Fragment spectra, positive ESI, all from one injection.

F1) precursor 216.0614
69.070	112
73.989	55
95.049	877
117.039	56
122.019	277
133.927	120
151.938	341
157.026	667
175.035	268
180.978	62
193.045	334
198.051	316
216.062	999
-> Losses from the precursor: H2O to 198.051. Elutes at 3.0 min.

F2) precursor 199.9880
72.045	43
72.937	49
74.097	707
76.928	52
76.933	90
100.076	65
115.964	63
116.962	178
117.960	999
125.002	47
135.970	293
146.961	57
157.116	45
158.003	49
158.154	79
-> Reads as inorganic or metal-containing ion. Confidence 0.80. Elutes at 6.2 min.

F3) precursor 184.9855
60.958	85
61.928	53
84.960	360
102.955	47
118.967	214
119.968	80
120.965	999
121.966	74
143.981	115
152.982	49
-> Reads as inorganic or metal-containing ion. Confidence 0.80. Elutes at 7.4 min.

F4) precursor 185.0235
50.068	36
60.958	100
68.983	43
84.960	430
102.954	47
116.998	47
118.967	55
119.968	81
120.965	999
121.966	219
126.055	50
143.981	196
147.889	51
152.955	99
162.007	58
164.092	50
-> Reads as inorganic or metal-containing ion. Confidence 0.80. Elutes at 7.5 min.

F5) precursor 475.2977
57.070	104 <C4H9+>
80.948	78
161.801	82
173.213	71
251.046	752 <C12H12O4P+>
279.156	73
307.110	631 <C16H20O4P+>
363.172	999 <C20H28O4P+>
364.177	129
419.233	121 <C24H36O4P+ (loss of C4H8)>
424.047	77
-> [M+H]+ of C28H43O4P; best candidate, uncertain: bis(2,4-ditert-butylphenyl) hydrogen phosphate, CC(C)(C)c1ccc(OP(=O)(O)Oc2ccc(C(C)(C)C)cc2C(C)(C)C)c(C(C)(C)C)c1. Class: Organic phosphoric acids and derivatives. Confidence 0.58. Elutes at 7.6 min.
Structure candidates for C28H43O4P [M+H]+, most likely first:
  bis(2,4-ditert-butylphenyl) hydrogen phosphate, CC(C)(C)c1ccc(OP(=O)(O)Oc2ccc(C(C)(C)C)cc2C(C)(C)C)c(C(C)(C)C)c1 (0.58)
  none of these (0.42)

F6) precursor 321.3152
55.055	228 <C4H7+>
57.070	196 <C4H9+>
67.055	104 <C5H7+>
69.070	436 <C5H9+>
71.086	200 <C5H11+>
79.054	60 <C6H7+>
81.070	334 <C6H9+>
83.086	493 <C6H11+>
93.070	44 <C7H9+>
95.086	459 <C7H11+>
97.101	520 <C7H13+>
107.099	40
109.101	259 <C8H13+>
111.117	195 <C8H15+>
121.101	186 <C9H13+>
123.117	189 <C9H15+>
135.117	142 <C10H15+>
149.133	87 <C11H17+>
163.149	53 <C12H19+>
299.061	188
303.304	249 <C22H39+ (loss of H2O)>
321.315	999 <precursor>
-> Likely formula C22H42O2 ([M+H-H2O]+, ion C22H41O+). Class: Fatty Acyls. Confidence 0.84. Elutes at 9.1 min.

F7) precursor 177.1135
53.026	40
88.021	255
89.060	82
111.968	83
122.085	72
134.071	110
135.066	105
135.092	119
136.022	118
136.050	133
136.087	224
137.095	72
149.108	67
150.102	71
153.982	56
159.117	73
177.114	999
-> Composition C9H13N4+; not identified further. Elutes at 9.3 min.

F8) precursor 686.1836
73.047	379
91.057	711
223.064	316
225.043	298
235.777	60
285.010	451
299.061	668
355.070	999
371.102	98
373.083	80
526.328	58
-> Reads as siloxane background ion. Confidence 0.95. Elutes at 9.8 min.

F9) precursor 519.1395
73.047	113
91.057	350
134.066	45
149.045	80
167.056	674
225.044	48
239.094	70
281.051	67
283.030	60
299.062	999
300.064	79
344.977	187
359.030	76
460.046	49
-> Reads as siloxane background ion. Confidence 0.95. Elutes at 10.0 min.

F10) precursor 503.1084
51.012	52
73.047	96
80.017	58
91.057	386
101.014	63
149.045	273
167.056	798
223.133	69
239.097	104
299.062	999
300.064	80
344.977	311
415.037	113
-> Reads as siloxane background ion. Confidence 0.95. Elutes at 10.0 min.

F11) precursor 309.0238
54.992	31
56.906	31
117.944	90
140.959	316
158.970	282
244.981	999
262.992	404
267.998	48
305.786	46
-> Reads as inorganic or metal-containing ion. Confidence 0.80. Elutes at 10.5 min.

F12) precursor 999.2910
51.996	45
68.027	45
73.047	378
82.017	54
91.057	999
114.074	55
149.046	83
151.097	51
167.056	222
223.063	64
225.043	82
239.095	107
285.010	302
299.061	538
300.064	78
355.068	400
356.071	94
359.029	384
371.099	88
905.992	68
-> Reads as siloxane background ion. Confidence 0.95. Elutes at 10.7 min.

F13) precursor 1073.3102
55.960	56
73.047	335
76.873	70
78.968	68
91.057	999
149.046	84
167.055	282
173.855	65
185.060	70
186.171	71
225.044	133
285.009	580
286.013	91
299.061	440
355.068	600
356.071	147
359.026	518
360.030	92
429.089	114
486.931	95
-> Reads as siloxane background ion. Confidence 0.95. Elutes at 11.5 min.

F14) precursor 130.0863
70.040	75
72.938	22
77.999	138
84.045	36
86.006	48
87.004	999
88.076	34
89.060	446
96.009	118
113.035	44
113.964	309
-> Composition C6H12NO2+; not identified further. Much of the strong signal is not assigned to this ion. Elutes at 11.7 min.

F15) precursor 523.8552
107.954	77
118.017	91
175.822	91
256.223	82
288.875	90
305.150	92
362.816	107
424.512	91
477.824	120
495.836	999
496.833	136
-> Reads as inorganic or metal-containing ion. Confidence 0.65. Elutes at 11.8 min.

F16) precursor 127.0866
58.066	205 <C3H8N+ (loss of C3H3NO)>
59.061	885 <C2H7N2+ (loss of C4H4O)>
60.045	76 <C2H6NO+ (loss of C4H5N)>
68.050	183 <C4H6N+ (loss of C2H5NO)>
69.034	305 <C4H5O+ (loss of C2H6N2)>
82.065	50 <C5H8N+ (loss of CH3NO)>
83.061	48 <C4H7N2+ (loss of C2H4O)>
84.045	73 <C4H6NO+ (loss of C2H5N)>
84.056	86
85.040	173 <C3H5N2O+ (loss of C3H6)>
85.048	41
85.059	83
85.076	456 <C4H9N2+ (loss of C2H2O)>
86.035	215
86.060	104 <C4H8NO+ (loss of C2H3N)>
86.097	97
87.019	59
98.072	41
99.092	160 <C5H11N2+ (loss of CO)>
109.076	90 <C6H9N2+ (loss of H2O)>
110.060	48 <C6H8NO+ (loss of NH3)>
127.087	999 <precursor>
-> Likely formula C6H10N2O ([M+H]+, ion C6H11N2O+). Confidence 0.87. Elutes at 11.8 min.
Structure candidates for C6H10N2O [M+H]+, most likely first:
  CC=CC(=O)NC(C)=N (in silico) (0.08)
  2,6-dimethyl-4,5-dihydropyrimidin-4-ol, CC1=NC(C)=NC(O)C1 (0.06)
  2-methyl-1,4,5,6-tetrahydro-1,3-diazepin-7-one, CC1=NCCCC(=O)N1 (0.05)
  N-(methyliminomethyl)but-2-enamide, CC=CC(=O)NC=NC (0.05)
  none of these (0.76)

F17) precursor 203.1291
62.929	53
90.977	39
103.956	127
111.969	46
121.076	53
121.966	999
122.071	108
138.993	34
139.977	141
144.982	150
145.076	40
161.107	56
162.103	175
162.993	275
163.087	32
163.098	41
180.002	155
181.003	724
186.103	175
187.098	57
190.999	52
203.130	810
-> Composition C11H15N4+; not identified further. Another ion of the same compound would help confirm this. Much of the strong signal is not assigned to this ion. Elutes at 11.8 min.

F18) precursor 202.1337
58.066	17 <C3H8N+>
74.006	15
111.968	133
121.076	19 <C7H9N2+ (loss of C5H7N)>
129.979	53
142.159	16
156.976	16
159.092	14 <C10H11N2+ (loss of C2H5N)>
160.087	51 <C9H10N3+ (loss of C3H6)>
161.070	16
161.082	30
161.095	22 <C9H11N3+•>
161.108	64 <C10H13N2+ (loss of C2H3N)>
162.091	21
162.103	58 <C9H12N3+ (loss of C3H4)>
162.116	34 <C10H14N2+•>
174.103	18 <C10H12N3+ (loss of C2H4)>
175.098	14
179.008	14
185.108	48 <C12H13N2+ (loss of NH3)>
186.103	43 <C11H12N3+ (loss of CH4)>
202.135	999 <precursor>
-> Tentative composition C12H16N3+. Confidence 0.83. Elutes at 11.8 min.

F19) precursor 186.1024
70.941	54
88.022	140
97.924	62
105.954	58
107.060	135 <C6H7N2+ (loss of C5H5N)>
123.964	999
146.981	84
147.054	109
147.080	82
147.091	469 <C9H11N2+ (loss of C2HN)>
148.076	93
148.087	588 <C8H10N3+ (loss of C3H2)>
148.098	84
156.971	327
171.092	121
172.086	665 <C10H10N3+ (loss of CH2)>
-> Tentative composition C11H12N3+. May be an in-source fragment. Confidence 0.78. Elutes at 11.8 min.

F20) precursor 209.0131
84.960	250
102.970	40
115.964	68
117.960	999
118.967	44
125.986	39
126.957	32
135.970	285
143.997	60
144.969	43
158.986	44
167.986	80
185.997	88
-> Reads as inorganic or metal-containing ion. Confidence 0.80. Elutes at 11.9 min.

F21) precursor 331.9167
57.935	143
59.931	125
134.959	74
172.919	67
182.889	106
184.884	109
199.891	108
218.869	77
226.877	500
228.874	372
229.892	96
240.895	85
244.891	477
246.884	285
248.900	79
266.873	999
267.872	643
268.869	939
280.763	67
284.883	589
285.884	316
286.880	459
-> Reads as inorganic or metal-containing ion. Confidence 0.80. Elutes at 12.0 min.

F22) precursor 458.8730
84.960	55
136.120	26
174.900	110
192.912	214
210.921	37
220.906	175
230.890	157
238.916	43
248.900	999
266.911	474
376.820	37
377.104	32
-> Reads as inorganic or metal-containing ion. Confidence 0.80. Elutes at 12.0 min.

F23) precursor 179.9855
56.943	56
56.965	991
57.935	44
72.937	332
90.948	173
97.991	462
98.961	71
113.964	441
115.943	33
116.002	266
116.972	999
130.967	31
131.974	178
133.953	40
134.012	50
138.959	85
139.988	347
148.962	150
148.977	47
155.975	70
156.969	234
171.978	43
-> Reads as inorganic or metal-containing ion. Confidence 0.80. Elutes at 12.0 min.

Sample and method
Acquired on: Q Exactive
Preparation in this study: Sigma standard mixtures with sulfadimethoxine as internal standard; C18 reversed-phase UHPLC on Thermo Q Exactive, LC-MS/MS, 5 µL injection.
Method: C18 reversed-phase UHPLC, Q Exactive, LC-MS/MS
Material: Sigma chemical standard mixture
Run type: standard
Project: ONR - Primary - Standards
Tags: metabolomics, ONR, SEED, Standards
Repository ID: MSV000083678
